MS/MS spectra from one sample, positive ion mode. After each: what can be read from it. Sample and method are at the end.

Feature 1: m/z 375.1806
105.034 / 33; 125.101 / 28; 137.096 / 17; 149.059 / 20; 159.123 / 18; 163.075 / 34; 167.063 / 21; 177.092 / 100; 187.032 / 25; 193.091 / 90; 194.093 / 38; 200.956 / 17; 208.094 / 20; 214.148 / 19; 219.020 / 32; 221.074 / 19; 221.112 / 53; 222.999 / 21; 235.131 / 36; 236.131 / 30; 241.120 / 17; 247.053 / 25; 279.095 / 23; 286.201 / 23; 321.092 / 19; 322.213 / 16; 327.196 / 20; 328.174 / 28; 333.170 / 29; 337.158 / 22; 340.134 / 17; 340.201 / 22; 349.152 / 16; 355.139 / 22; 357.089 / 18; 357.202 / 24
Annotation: Ion formula probably C21H27O6+. A better scan would help confirm this. Much of the strong signal is not assigned to this ion. Retention time: 183 s.

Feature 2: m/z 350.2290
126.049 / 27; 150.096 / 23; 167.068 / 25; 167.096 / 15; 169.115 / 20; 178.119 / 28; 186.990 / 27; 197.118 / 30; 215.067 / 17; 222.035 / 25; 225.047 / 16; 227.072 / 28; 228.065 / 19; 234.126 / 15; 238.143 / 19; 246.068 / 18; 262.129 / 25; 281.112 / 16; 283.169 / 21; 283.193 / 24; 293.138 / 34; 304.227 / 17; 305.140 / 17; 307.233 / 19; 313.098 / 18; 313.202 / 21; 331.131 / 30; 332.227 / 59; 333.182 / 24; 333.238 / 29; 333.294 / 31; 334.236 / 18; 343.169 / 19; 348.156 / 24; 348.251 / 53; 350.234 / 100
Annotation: Ion formula probably C20H32NO4+. A better scan would help confirm this. Much of the strong signal is not assigned to this ion. Retention time: 207 s.

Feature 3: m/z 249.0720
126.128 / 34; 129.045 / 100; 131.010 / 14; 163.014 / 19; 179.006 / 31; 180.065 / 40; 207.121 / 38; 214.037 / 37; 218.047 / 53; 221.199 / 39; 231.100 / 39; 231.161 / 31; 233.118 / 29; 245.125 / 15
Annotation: Precursor loses H2O + NH3 to 214.037. No confident formula. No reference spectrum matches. Retention time: 208 s.

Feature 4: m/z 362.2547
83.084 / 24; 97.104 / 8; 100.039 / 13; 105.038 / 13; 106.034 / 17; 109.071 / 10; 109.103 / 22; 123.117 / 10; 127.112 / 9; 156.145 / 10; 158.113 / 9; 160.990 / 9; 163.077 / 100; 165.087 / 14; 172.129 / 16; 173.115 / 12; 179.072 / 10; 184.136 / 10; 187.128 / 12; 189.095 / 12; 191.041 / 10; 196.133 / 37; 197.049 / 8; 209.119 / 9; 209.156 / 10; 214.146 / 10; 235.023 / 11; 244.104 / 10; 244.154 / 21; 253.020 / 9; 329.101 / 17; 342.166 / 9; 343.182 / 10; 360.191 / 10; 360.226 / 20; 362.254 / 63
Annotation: Fragments with one fitting formula: 123.117 C9H15+, 109.103 C8H13+, 83.084 C6H11+. Formula candidates: C18H36NO6+ (40% of fragment height). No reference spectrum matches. Retention time: 227 s.

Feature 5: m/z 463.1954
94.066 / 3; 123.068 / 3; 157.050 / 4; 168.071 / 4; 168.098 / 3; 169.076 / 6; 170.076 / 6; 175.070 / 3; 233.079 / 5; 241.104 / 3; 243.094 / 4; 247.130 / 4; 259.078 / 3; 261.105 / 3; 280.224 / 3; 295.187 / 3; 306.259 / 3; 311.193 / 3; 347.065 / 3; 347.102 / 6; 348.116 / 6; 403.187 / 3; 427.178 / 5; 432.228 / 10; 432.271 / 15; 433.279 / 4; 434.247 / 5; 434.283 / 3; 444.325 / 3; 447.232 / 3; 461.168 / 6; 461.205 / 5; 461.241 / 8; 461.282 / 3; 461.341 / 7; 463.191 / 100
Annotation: Precursor loses 2 H2O to 427.178. Fragments with one fitting formula: 94.066 C6H8N+. No confident formula. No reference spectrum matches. Retention time: 288 s.

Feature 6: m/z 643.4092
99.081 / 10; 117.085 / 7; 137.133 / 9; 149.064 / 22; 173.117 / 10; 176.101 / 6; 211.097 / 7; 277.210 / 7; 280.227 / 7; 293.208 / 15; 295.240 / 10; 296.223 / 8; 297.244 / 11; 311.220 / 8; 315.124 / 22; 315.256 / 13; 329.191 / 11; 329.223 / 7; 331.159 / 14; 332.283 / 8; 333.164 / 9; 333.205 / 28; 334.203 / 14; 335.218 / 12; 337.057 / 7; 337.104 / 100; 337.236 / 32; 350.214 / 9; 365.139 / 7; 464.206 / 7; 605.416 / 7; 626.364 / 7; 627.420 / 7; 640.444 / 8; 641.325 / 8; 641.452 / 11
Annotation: Ion formula probably C36H60NaO8+. A better scan would help confirm this. Estimated probability 0.81. Retention time: 339 s.
Peaks:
- 99.081: C6H11O+
- 137.133: C10H17+
- 173.117: C9H17O3+
- 211.097: C11H15O4+
- 293.208: C16H30NaO3+
- 297.244: C18H33O3+
- 315.256: C18H35O4+
- 335.218: C18H32NaO4+

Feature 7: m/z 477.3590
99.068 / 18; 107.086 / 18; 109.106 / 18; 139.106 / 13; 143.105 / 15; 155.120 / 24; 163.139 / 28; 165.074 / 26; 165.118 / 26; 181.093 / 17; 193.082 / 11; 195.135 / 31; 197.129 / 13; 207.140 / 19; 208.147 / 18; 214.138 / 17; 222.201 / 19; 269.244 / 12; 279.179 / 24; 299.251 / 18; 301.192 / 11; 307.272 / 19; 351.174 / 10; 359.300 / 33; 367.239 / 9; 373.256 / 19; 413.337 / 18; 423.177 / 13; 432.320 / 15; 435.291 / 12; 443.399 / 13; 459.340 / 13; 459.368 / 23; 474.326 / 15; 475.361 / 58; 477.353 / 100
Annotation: Fragments with one fitting formula: 155.120 C8H15N2O+, 107.086 C8H11+. No confident formula. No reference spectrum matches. Retention time: 502 s.

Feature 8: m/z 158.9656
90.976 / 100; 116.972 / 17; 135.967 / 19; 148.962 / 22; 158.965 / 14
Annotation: Likely inorganic or metal-containing ion. A better scan would help confirm this. Estimated probability 0.61. Retention time: 597 s.

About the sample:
Source: Homo sapiens
Instrument: maXis
Extract: 80% methanol
Clinical group: deceased
Treatment: decomposition of donor body outdoors
Material: skin swab
Method: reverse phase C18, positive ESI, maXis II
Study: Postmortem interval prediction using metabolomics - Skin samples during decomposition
